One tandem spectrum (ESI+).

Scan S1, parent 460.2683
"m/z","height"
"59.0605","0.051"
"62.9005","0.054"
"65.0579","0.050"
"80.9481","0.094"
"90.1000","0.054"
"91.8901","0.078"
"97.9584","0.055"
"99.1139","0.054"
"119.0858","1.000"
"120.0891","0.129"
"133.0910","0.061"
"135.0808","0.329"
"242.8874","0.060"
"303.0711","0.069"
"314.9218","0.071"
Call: Tentative composition C26H38NO6+. This scan alone may not settle the call. Estimated probability 0.70. tR 6.0 min.
Peak formulas, by exact mass: 119.0858 = C9H11+; 135.0808 = C9H11O+

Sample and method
Species: Enterococcus faecalis
Mass spectrometer: Q Exactive
Preparation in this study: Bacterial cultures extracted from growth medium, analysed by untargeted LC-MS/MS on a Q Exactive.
Treatment: no bile acids (control)
Material: bacterial culture
Strain: G000007785 | Enterococcus faecalis SF19
Time: 0 h
Dataset: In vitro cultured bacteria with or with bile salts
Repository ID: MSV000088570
